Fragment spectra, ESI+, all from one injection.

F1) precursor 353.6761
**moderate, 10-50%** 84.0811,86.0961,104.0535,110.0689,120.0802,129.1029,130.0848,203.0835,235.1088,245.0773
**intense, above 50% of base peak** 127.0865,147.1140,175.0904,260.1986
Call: Fragments with one fitting formula: 129.1029 C6H13N2O+, 120.0802 C8H10N+, 86.0961 C5H12N+, 84.0811 C5H10N+. Retention time: 1.4 min.

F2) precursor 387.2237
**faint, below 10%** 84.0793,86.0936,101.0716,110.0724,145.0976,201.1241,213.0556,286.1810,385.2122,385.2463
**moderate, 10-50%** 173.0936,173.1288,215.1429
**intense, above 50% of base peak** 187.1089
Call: Ion C17H31N4O6+, likely [M+H]+ of C17H30N4O6; structure open. Retention time: 1.4 min.

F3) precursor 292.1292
**moderate, 10-50%** 84.0440 [C4H6NO+],84.0796,91.0553,129.1040,132.0825,144.0815 [C10H10N+],189.0729,206.1018,292.1308 [C14H18N3O4+ precursor]
**intense, above 50% of base peak** 120.0799 [C8H10N+],136.0766 [C8H10NO+],146.0602 [C9H8NO+],188.0718,205.0981 [C11H13N2O2+ loss of C3H5NO2]
Call: Ion C14H18N3O4+, likely [M+H]+ of C14H17N3O4; structure open. This scan alone may not settle the call. (p = 0.77). Retention time: 1.4 min.
Chance of each structure for C14H17N3O4 [M+H]+: 0.31 NC(CO)C(=O)NC(Cc1c[nH]c2ccccc12)C(=O)O | 0.69 none of these

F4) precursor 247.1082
**faint, below 10%** 202.0862 [C12H12NO2+ loss of CH3NO]
**moderate, 10-50%** 120.0799 [C8H10N+],129.0697 [C10H9+],130.0655 [C9H8N+],132.0822,144.0797 [C10H10N+],157.0848,170.0623,174.0918 [C11H12NO+ loss of C2H3NO2],188.0727,230.0793,231.0827,247.1102 [C13H15N2O3+ precursor]
**intense, above 50% of base peak** 156.0807 [C11H10N+ loss of C2H5NO3]
Call: Ion C13H15N2O3+, likely [M+H]+ of C13H14N2O3; structure open. This scan alone may not settle the call. (p = 0.91). Retention time: 1.4 min.
Chance of each structure for C13H14N2O3 [M+H]+: 0.45 O=C(O)C1Cc2c([nH]c3ccccc23)C(CO)N1 | 0.03 O=C(O)C1Cc2c([nH]c3ccccc23)CN1CO | 0.03 N-Acetyltryptophan, CC(=O)NC(Cc1c[nH]c2ccccc12)C(=O)O | 0.49 none of these

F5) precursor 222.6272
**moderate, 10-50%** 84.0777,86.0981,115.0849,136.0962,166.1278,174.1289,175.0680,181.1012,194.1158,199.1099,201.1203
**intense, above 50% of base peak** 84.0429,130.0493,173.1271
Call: Unknown. Retention time: 1.5 min.

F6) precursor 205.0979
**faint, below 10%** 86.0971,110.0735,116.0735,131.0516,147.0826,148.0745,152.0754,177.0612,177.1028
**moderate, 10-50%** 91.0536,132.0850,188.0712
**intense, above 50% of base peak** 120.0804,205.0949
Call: Losses from the precursor: NH3 to 188.0712. Formula candidates: C11H13N2O2+ (43% of fragment height). Top candidate: [M+H]+ of C11H12N2O2. Assuming C11H13N2O2+: fragment formulas: 188.0712 C11H10NO2+, 177.1028 C10H13N2O+, 120.0804 C8H10N+, 91.0536 C7H7+. Retention time: 1.5 min.

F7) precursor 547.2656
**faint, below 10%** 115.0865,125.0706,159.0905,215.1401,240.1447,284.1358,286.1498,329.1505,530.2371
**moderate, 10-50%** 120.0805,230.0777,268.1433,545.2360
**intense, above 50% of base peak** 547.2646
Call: Losses from the precursor: NH3 to 530.2371. Fragments with one fitting formula: 120.0805 C8H10N+, 115.0865 C5H11N2O+. Retention time: 1.5 min.

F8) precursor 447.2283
**faint, below 10%** 84.0444 [C4H6NO+],102.0541 [C4H8NO2+],130.0492 [C5H8NO3+],138.0551 [C7H8NO2+],147.0786,166.0570,173.1296,229.1552 [C11H21N2O3+],264.1081
**moderate, 10-50%** 86.0961 [C5H12N+],199.1084 [C9H15N2O3+],244.1306,245.1126 [C10H17N2O5+]
**intense, above 50% of base peak** 263.1068 [C10H19N2O4S+]
Call: Tentative composition C19H35N4O6S+. (p = 0.63). Retention time: 1.5 min.

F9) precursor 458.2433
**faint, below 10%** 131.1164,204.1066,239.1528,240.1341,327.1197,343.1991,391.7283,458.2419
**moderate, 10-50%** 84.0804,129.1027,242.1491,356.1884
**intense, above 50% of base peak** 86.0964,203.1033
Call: Fragments with one fitting formula: 129.1027 C6H13N2O+, 86.0964 C5H12N+, 84.0804 C5H10N+. Retention time: 1.6 min.

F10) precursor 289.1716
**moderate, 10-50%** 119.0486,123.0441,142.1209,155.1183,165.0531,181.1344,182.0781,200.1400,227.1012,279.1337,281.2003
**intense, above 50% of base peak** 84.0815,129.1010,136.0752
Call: Fragments with one fitting formula: 155.1183 C8H15N2O+, 84.0815 C5H10N+. Retention time: 1.6 min.

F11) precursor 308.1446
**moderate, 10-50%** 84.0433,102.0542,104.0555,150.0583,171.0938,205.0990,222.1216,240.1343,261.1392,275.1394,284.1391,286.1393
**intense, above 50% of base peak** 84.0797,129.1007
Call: Fragments with one fitting formula: 102.0542 C4H8NO2+, 84.0797 C5H10N+. Retention time: 1.6 min.

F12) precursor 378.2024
**faint, below 10%** 117.0713,119.0492 [C8H7O+],137.0785,215.1387 [C10H19N2O3+],236.1476,264.1444
**moderate, 10-50%** 263.1393 [C14H19N2O3+]
**intense, above 50% of base peak** 116.0702 [C5H10NO2+],136.0755 [C8H10NO+],235.1443 [C13H19N2O2+]
Call: Likely Tyr-Val-Pro, CC(C)C(NC(=O)C(N)Cc1ccc(O)cc1)C(=O)N1CCCC1C(=O)O or a close isomer (C19H27N3O5, [M+H]+). Likely class: Carboxylic acids and derivatives. (p = 0.70). Retention time: 1.7 min.
Chance of each structure for C19H27N3O5 [M+H]+: 0.70 Tyr-Val-Pro, CC(C)C(NC(=O)C(N)Cc1ccc(O)cc1)C(=O)N1CCCC1C(=O)O | 0.12 Val-Tyr-Pro, CC(C)C(N)C(=O)NC(Cc1ccc(O)cc1)C(=O)N1CCCC1C(=O)O | 0.18 none of these

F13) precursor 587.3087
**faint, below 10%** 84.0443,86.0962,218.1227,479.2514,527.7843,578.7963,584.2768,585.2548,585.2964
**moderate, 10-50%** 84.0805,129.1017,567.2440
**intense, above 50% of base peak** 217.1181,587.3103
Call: Fragments with one fitting formula: 86.0962 C5H12N+, 84.0805 C5H10N+, 84.0443 C4H6NO+. Retention time: 1.7 min.

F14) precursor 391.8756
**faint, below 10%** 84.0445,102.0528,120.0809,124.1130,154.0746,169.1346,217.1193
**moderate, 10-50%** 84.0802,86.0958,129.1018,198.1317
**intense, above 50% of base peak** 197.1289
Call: Fragments with one fitting formula: 86.0958 C5H12N+, 84.0802 C5H10N+. Retention time: 1.7 min.

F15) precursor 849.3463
**faint, below 10%** 134.0452,140.0716,227.0674,244.0958 [C14H14NO3+]
**moderate, 10-50%** 203.1036,231.0985,245.0769,262.1048,328.1167,346.1254,475.1660,588.2499,716.3092
**intense, above 50% of base peak** 849.3481 [C33H53N8O18+ precursor]
Call: Ion C33H53N8O18+, likely [M+H]+ of C33H52N8O18; structure open. Likely class: Carboxylic acids and derivatives. (p = 0.81). Retention time: 1.7 min.

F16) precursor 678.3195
**faint, below 10%** 147.0734,217.0730,323.1185
**moderate, 10-50%** 165.0780,190.0615 [C9H8N3O2+],193.0710,207.0879 [C9H11N4O2+],244.1306,294.1224,304.1062,322.1150,435.2007
**intense, above 50% of base peak** 235.0829 [C10H11N4O3+],678.3191 [C29H44N9O10+ precursor]
Call: Ion C29H44N9O10+, likely [M+H]+ of C29H43N9O10; structure open. (p = 0.73). Retention time: 1.7 min.

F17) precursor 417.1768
**moderate, 10-50%** 125.0712 [C6H9N2O+],130.0654 [C9H8N+],132.0829,183.1485 [C10H19N2O+],197.1273 [C10H17N2O2+]
**intense, above 50% of base peak** 159.0907 [C10H11N2+],219.1099,256.1447 [C15H18N3O+],284.1404,303.0970 [C15H15N2O5+],316.1858,320.1247 [C15H18N3O5+ loss of C5H7NO],415.2543,417.1765 [C20H25N4O6+ precursor]
Call: Likely O=C(O)CC(NC(=O)C(Cc1c[nH]c2ccccc12)NC(=O)C1CCCN1)C(=O)O or a close isomer (C20H24N4O6, [M+H]+). (p = 0.78). Retention time: 1.7 min.
Chance of each structure for C20H24N4O6 [M+H]+: 0.78 O=C(O)CC(NC(=O)C(Cc1c[nH]c2ccccc12)NC(=O)C1CCCN1)C(=O)O | 0.22 none of these

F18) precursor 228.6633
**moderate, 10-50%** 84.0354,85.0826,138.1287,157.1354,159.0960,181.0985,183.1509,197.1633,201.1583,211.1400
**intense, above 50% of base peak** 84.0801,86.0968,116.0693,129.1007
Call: No annotation. Retention time: 1.8 min.

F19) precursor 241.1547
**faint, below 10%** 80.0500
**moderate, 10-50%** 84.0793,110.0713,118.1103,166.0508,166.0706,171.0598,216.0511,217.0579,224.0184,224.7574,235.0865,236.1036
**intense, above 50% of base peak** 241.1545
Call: Tentative composition C12H21N2O3+. This scan alone may not settle the call. Retention time: 1.8 min.

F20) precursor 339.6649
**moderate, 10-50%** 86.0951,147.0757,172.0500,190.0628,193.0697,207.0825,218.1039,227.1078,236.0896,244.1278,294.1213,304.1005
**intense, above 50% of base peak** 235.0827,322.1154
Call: Not annotated. Retention time: 1.8 min.

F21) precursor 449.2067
**moderate, 10-50%** 86.0951,157.0978 [C7H13N2O2+],175.1063,185.0921 [C8H13N2O3+],204.1092,233.1126 [C9H17N2O5+],334.1353 [C17H22N2O3S+•],360.6847
**intense, above 50% of base peak** 104.0529 [C4H10NS+],116.0706 [C5H10NO2+],130.0862 [C6H12NO2+],203.1045 [C11H13N3O+•],247.1122 [C10H19N2O3S+],316.1340
Call: Likely CSCCC(NC(=O)C(NC(=O)C(N)C(C)O)C(C)O)C(=O)N1CCCC1C(=O)O or a close isomer (C18H32N4O7S, [M+H]+). Likely class: Carboxylic acids and derivatives. (p = 0.76). Retention time: 1.8 min.
Chance of each structure for C18H32N4O7S [M+H]+: 0.76 CSCCC(NC(=O)C(NC(=O)C(N)C(C)O)C(C)O)C(=O)N1CCCC1C(=O)O | 0.24 none of these

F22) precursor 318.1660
**moderate, 10-50%** 84.0441 [C4H6NO+],84.0795,86.0960 [C5H12N+],120.0811 [C8H10N+],129.1029 [C6H13N2O+],130.0523 [C8H6N2+•],147.0758 [C5H11N2O3+],148.0598 [C5H10NO4+],227.1079,244.1306,244.1663 [C11H22N3O3+ loss of C2H2O3],292.1667
**intense, above 50% of base peak** 136.0754 [C8H10NO+],286.1666
Call: Tentative composition C13H24N3O6+. This scan alone may not settle the call. (p = 0.65). Retention time: 1.8 min.

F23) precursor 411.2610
**faint, below 10%** 86.0952,171.1482,197.1281,199.1471 [C15H19+],316.1875 [C14H26N3O5+ loss of C6H9N]
**moderate, 10-50%** 116.0700 [C5H10NO2+],214.1264
**intense, above 50% of base peak** 213.1245 [C10H17N2O3+]
Call: Likely CC(C)C(N)C(=O)NC(C(=O)N1CCCC1C(=O)N1CCCC1C(=O)O)C(C)C or a close isomer (C20H34N4O5, [M+H]+). Likely class: Polypeptides. (p = 0.76). Retention time: 1.8 min.
Chance of each structure for C20H34N4O5 [M+H]+: 0.76 CC(C)C(N)C(=O)NC(C(=O)N1CCCC1C(=O)N1CCCC1C(=O)O)C(C)C | 0.24 none of these

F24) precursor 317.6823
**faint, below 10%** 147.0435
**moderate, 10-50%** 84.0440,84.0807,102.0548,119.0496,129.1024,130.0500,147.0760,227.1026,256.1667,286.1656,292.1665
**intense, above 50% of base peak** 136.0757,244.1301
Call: Fragments with one fitting formula: 102.0548 C4H8NO2+, 84.0807 C5H10N+, 84.0440 C4H6NO+. Retention time: 1.8 min.

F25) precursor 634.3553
**moderate, 10-50%** 86.0960 [C5H12N+],129.1013 [C6H13N2O+],136.0756 [C8H10NO+],147.0760 [C5H11N2O3+],227.1035,229.1192,292.1655 [C15H22N3O3+],300.1558,344.1816,391.2329,399.2241 [C18H31N4O6+],631.2949
**intense, above 50% of base peak** 244.1298,634.3582 [C30H48N7O8+ precursor]
Call: Tentative composition C30H48N7O8+. (p = 0.52). Retention time: 1.9 min.
Chance of each structure for C30H47N7O8 [M+H]+: 0.13 CC(C)C(NC(=O)C(CCCCN)NC(=O)C(N)Cc1ccc(O)cc1)C(=O)N1CCCC1C(=O)NC(CCC(N)=O)C(=O)O (in silico) | 0.87 none of these

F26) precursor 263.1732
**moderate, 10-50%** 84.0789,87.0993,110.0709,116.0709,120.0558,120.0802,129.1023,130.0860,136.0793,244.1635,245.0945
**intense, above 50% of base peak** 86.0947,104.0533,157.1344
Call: Fragments with one fitting formula: 157.1344 C8H17N2O+, 120.0802 C8H10N+, 116.0709 C5H10NO2+. Retention time: 1.9 min.

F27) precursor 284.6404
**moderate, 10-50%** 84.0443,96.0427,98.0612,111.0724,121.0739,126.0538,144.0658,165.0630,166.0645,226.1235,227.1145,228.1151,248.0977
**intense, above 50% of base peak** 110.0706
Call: Fragments with one fitting formula: 84.0443 C4H6NO+. Retention time: 1.9 min.

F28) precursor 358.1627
**faint, below 10%** 136.0772,251.1530
**moderate, 10-50%** 84.0433 [C4H6NO+],84.0807 [C5H10N+],86.0961 [C5H12N+],129.1025 [C6H13N2O+],134.0446 [C4H8NO4+],176.1174 [C10H14N3+],197.1270 [C10H17N2O2+],289.1589,303.1556 [C13H23N2O6+ loss of C2HNO],305.1723
**intense, above 50% of base peak** 110.0709 [C5H8N3+],116.0705 [C5H10NO2+]
Call: Tentative composition C15H24N3O7+. This scan alone may not settle the call. (p = 0.81). Retention time: 1.9 min.

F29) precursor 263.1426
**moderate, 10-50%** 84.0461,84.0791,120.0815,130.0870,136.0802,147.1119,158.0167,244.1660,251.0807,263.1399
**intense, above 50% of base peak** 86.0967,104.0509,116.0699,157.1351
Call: Tentative composition C11H23N2O3S+. The call may need more than this one scan. Retention time: 1.9 min.

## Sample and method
Source: Escherichia coli
MS platform: maXis 4G
Preparation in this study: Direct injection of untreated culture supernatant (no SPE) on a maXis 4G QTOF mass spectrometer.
Method: direct injection, maXis 4G
Material: culture supernatant
Extract: untreated, no SPE
Setting: American Gut bloom isolates
Project: AMG Bloom Attack untreated supernatant
Tags: bloom, bacteria, cultures
